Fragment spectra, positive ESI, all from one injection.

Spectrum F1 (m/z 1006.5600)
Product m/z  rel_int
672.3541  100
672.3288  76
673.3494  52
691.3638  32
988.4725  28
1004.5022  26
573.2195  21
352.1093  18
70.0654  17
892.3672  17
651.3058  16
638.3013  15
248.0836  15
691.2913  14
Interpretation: Best ion formula, uncertain: C49H84NO20+. RT = 4.6 min

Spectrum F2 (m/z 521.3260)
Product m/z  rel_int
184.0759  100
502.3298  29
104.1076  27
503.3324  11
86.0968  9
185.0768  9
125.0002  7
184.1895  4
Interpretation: Small ions: 104.1076 C5H14NO+, 86.0968 C5H12N+. Commonly read as 104.1076 (choline), though other structures fit. RT = 5.1 min

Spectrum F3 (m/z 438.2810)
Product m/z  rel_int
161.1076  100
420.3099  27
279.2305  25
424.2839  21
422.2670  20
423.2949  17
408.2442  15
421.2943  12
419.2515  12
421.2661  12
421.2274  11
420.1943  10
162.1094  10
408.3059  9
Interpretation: Small ions: 161.1076 C10H13N2+. RT = 4.7 min

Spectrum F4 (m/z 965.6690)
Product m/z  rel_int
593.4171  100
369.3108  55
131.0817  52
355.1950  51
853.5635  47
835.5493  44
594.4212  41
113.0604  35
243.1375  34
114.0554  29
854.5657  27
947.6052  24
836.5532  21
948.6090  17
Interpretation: Small ions: 131.0817 C5H11N2O2+, 114.0554 C5H8NO2+, 113.0604 C6H9O2+. RT = 5.3 min

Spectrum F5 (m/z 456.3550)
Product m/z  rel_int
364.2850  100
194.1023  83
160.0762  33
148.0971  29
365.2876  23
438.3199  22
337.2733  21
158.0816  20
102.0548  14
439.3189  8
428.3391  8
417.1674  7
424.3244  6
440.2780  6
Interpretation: Small ions: 158.0816 C7H12NO3+, 148.0971 C6H14NO3+, 102.0548 C4H8NO2+. RT = 5.2 min

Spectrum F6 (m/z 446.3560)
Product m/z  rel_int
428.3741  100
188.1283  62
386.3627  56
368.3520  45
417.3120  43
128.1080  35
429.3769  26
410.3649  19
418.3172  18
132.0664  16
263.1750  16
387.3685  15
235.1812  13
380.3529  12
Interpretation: Small ions: 132.0664 C5H10NO3+, 128.1080 C7H14NO+. RT = 5.2 min

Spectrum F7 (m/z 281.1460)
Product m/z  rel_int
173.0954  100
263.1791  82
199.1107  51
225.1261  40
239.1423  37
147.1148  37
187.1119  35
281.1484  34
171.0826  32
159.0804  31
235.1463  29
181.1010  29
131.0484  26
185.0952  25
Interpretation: Unknown. RT = 5.4 min

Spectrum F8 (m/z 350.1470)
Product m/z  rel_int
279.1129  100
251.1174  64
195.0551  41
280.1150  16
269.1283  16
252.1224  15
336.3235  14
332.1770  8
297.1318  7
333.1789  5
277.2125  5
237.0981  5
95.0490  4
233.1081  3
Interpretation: Not annotated. RT = 5.1 min

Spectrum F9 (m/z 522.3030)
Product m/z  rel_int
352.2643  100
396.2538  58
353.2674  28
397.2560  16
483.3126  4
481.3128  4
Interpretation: Candidate ion formulas, none certain: C26H45NNaO8+, score 0.08. RT = 4.7 min

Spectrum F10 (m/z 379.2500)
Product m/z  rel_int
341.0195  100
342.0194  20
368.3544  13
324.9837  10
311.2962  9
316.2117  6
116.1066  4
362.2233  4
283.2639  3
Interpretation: Likely siloxane background ion. Estimated probability 0.95. RT = 5.4 min

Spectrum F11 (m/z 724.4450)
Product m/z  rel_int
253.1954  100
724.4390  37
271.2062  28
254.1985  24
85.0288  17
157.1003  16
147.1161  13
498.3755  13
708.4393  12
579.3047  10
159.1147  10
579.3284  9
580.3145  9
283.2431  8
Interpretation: Small ions: 85.0288 C4H5O2+. RT = 5.1 min

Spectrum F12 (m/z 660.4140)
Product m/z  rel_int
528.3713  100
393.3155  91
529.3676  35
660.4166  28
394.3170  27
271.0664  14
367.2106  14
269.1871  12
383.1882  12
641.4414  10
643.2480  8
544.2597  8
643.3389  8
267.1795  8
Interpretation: Losses from the precursor: C5H8O4 to 528.3713. RT = 5.2 min

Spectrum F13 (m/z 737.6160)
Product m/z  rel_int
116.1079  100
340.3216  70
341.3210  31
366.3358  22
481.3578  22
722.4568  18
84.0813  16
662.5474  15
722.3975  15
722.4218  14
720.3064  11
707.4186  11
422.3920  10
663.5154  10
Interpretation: Small ions: 116.1079 C6H14NO+, 84.0813 C5H10N+. Commonly read as 84.0813 (lysine or pipecolate immonium), though other structures fit. RT = 5.1 min

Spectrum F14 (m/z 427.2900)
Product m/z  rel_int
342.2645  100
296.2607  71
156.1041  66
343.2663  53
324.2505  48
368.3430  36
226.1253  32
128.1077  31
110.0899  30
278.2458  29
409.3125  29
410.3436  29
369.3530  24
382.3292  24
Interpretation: Small ions: 128.1077 C7H14NO+. RT = 5.3 min

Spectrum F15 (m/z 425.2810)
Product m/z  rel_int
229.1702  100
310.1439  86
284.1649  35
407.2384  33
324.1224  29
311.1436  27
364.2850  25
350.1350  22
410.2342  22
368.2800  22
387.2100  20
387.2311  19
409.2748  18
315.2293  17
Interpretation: Main product ions: 310.1439 C19H20NO3+, 284.1649 C18H22NO2+, 229.1702 C15H21N2+. C26H37N2O3+; most likely C26H36N2O3 as [M+H]+. No structure assigned. RT = 4.6 min

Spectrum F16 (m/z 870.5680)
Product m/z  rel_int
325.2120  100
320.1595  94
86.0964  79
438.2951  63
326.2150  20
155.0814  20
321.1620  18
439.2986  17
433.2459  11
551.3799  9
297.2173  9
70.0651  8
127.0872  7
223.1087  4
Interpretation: Small ions: 127.0872 C6H11N2O+, 86.0964 C5H12N+, 70.0651 C4H8N+. Commonly read as 86.0964 (leucine or isoleucine immonium), though other structures fit. RT = 4.9 min

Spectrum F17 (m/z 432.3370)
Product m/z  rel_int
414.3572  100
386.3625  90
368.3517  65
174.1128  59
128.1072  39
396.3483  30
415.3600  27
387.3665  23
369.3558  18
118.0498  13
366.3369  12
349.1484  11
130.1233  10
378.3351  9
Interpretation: Small ions: 174.1128 C8H16NO3+, 130.1233 C7H16NO+, 128.1072 C7H14NO+, 118.0498 C4H8NO3+. RT = 5.2 min

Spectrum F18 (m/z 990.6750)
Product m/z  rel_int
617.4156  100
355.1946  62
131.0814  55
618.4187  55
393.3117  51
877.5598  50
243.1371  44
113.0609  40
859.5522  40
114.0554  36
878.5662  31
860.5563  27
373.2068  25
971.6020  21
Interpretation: Small ions: 131.0814 C5H11N2O2+, 114.0554 C5H8NO2+. RT = 5.2 min

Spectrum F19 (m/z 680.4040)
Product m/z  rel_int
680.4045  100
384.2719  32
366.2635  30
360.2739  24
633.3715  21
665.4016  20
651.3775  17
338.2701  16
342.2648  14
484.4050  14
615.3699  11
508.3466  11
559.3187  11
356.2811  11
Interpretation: Not annotated. RT = 5.1 min

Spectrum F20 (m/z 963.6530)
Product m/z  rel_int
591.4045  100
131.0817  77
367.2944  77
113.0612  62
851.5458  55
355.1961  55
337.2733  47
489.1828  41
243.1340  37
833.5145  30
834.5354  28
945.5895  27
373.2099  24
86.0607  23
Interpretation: Small ions: 131.0817 C5H11N2O2+, 86.0607 C4H8NO+. RT = 5.0 min

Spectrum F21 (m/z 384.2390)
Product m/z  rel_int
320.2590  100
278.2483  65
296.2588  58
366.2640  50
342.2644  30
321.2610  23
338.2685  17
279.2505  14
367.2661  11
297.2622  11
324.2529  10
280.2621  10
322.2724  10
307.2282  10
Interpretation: Candidate ion formulas, none certain: C20H34NO6+, score 0.36. RT = 4.8 min

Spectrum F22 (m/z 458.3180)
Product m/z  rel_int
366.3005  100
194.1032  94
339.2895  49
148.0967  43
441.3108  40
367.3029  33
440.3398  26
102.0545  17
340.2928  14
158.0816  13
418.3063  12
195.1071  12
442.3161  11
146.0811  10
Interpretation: Small ions: 158.0816 C7H12NO3+, 148.0967 C6H14NO3+, 146.0811 C6H12NO3+, 102.0545 C4H8NO2+. RT = 5.4 min

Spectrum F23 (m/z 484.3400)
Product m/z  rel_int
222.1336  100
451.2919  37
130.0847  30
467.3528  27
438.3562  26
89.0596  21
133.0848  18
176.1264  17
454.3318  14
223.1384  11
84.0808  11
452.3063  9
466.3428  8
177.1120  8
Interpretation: Small ions: 89.0596 C4H9O2+, 84.0808 C5H10N+. Commonly read as 89.0596 (polyethylene glycol unit), though other structures fit. RT = 5.3 min

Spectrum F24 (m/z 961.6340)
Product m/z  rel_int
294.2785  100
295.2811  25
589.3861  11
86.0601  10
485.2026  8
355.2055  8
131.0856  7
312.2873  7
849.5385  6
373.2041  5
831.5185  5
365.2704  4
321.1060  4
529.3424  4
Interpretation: Small ions: 131.0856 C10H11+, 86.0601 C4H8NO+. RT = 4.8 min

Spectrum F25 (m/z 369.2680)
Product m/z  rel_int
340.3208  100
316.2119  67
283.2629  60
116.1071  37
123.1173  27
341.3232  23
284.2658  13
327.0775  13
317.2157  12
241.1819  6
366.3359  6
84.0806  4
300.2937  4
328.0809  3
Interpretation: Small ions: 123.1173 C9H15+, 116.1071 C6H14NO+. RT = 5.1 min

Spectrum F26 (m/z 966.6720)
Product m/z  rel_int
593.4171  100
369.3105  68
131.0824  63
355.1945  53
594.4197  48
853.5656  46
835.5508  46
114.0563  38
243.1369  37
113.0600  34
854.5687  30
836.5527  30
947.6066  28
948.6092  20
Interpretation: Small ions: 113.0600 C6H9O2+. RT = 5.3 min

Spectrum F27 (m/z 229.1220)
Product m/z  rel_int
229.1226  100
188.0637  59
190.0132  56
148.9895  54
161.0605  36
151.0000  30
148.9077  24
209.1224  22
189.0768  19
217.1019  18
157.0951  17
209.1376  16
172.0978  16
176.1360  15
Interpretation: No confident match or formula. RT = 5.3 min

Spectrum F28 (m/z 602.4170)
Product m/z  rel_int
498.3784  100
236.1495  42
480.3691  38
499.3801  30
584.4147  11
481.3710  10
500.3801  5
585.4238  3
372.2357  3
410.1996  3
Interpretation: Candidate ion formulas, none certain: C34H56N3O6+, score 0.24. RT = 5.0 min

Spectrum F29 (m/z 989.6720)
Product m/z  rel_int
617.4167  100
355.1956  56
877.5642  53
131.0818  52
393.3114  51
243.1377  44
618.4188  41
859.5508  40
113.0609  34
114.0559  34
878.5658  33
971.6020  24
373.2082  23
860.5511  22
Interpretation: Small ions: 131.0818 C5H11N2O2+, 114.0559 C5H8NO2+. RT = 5.2 min

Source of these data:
Acquired on: Xevo TQ MS
Study design: Pure cultures of the hyperparasitic fungus Lecanicillium psalliotae were grown on different solid substrates (oats, brown rice, white rice, coffee) to compare their metabolite profiles. Runs include blanks and a pooled QC.
Run type: pooled QC
Data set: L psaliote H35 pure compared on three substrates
